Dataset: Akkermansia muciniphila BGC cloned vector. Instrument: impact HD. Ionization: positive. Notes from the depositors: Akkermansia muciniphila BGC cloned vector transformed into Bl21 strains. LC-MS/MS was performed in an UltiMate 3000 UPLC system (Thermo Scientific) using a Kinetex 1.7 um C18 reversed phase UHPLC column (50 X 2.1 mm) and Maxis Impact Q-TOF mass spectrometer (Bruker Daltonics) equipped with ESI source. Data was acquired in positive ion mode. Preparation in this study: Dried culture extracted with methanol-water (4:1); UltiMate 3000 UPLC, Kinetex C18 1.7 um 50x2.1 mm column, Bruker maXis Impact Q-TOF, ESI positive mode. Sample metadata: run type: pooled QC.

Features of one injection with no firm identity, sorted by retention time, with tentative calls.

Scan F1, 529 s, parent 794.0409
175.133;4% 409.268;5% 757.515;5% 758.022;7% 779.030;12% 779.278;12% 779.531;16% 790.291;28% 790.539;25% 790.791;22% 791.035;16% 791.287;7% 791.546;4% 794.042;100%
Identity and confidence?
Mass differences fit 2 H2O to 758.022.

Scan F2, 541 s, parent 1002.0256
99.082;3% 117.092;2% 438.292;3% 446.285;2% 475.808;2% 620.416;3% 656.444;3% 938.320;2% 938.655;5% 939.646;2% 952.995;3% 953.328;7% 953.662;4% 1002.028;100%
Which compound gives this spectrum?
Small ions: 117.092 C6H13O2+, 99.082 C6H11O+.

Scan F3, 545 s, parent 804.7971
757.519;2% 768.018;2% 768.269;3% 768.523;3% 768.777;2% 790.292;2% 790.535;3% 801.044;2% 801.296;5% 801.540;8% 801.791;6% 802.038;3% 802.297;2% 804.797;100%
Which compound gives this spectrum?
Mass differences fit 2 H2O to 768.777.

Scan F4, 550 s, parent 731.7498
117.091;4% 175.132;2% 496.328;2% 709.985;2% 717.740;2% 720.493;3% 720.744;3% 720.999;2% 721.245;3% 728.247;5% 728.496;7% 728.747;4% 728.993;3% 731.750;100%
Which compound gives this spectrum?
Small ions: 117.091 C6H13O2+.

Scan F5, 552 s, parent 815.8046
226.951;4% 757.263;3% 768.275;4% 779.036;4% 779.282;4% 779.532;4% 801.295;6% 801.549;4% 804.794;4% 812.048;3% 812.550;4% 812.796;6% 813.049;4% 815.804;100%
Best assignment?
Unknown.
